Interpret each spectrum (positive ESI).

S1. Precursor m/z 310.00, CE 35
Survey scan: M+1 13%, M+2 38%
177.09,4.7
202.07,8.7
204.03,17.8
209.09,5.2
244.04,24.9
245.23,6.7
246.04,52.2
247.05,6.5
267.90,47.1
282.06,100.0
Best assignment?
Likely inorganic or metal-containing ion. A better scan would help confirm this. tR 5.8 min.

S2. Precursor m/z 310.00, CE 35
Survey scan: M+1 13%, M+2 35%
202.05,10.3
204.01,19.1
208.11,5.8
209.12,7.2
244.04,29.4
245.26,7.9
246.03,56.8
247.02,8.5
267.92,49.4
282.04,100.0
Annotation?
Likely inorganic or metal-containing ion. A better scan would help confirm this. tR 5.8 min.

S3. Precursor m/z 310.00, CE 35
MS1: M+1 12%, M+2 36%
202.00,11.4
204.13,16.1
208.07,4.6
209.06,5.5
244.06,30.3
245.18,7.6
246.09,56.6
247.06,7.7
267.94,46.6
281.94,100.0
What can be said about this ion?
Likely inorganic or metal-containing ion. A better scan would help confirm this. tR 5.9 min.

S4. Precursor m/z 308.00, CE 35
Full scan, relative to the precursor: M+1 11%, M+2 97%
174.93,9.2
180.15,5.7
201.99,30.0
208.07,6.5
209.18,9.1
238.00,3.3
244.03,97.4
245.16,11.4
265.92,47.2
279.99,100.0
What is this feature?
Reads as copper adduct ion (CuC4H16NO9Na+). tR 5.8 min.

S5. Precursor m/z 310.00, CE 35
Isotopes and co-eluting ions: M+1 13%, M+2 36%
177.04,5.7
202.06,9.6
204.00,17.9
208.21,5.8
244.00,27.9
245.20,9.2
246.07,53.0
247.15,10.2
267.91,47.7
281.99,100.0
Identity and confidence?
Likely inorganic or metal-containing ion. A better scan would help confirm this. tR 5.8 min.

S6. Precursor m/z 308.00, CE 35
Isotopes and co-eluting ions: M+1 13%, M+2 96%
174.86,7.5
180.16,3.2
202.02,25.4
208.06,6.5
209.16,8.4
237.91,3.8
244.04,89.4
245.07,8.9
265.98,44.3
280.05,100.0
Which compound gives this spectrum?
Likely inorganic or metal-containing ion. A better scan would help confirm this. tR 5.9 min.

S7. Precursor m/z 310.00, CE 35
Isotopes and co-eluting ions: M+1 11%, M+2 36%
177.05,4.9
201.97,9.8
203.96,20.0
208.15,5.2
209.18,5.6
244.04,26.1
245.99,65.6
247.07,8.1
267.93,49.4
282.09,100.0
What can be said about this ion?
Likely inorganic or metal-containing ion. A better scan would help confirm this. tR 5.8 min.

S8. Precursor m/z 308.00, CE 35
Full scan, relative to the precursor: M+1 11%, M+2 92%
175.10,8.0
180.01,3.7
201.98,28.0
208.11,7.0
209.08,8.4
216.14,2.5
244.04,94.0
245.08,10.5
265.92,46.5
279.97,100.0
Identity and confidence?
Likely inorganic or metal-containing ion. tR 5.8 min.

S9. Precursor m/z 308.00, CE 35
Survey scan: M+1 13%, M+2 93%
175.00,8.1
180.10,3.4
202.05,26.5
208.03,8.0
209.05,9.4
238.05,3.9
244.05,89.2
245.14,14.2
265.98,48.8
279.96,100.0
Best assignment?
Likely inorganic or metal-containing ion. A better scan would help confirm this. tR 5.9 min.

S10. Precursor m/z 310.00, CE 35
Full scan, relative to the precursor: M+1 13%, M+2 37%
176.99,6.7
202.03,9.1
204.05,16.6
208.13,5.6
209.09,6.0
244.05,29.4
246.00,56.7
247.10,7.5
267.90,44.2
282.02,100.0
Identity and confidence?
Likely inorganic or metal-containing ion. A better scan would help confirm this. tR 5.7 min.

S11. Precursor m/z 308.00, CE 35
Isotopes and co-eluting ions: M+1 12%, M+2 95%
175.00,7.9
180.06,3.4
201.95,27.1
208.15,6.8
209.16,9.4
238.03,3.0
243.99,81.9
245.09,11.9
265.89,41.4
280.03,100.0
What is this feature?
Likely inorganic or metal-containing ion. A better scan would help confirm this. tR 5.8 min.

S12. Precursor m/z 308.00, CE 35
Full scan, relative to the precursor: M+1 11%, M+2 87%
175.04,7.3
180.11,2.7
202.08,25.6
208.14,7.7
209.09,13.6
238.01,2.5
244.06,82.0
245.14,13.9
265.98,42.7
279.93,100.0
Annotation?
Likely inorganic or metal-containing ion. A better scan would help confirm this. tR 5.8 min.

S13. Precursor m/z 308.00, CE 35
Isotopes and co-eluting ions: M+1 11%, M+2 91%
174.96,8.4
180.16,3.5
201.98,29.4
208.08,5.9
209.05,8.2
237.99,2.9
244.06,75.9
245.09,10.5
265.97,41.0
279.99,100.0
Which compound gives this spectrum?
Likely inorganic or metal-containing ion. A better scan would help confirm this. tR 5.8 min.

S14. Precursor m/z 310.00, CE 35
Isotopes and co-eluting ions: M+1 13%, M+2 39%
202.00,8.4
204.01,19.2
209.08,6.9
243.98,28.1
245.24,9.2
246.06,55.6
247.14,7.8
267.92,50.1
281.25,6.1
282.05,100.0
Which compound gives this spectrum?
Likely inorganic or metal-containing ion. A better scan would help confirm this. tR 5.9 min.

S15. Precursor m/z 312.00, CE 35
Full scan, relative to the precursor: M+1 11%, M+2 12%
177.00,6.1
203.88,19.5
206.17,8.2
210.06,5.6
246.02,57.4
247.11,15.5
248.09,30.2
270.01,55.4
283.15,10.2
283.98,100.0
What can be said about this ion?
Likely inorganic or metal-containing ion. A better scan would help confirm this. tR 5.7 min.

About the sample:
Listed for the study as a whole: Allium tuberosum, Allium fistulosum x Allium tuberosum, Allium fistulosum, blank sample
MS platform: LTQ-FT (Thermo Fisher Scientific)
Run details: cultivar: Nissatonegi; organism: Allium fistulosum; tissue: leaf
Title: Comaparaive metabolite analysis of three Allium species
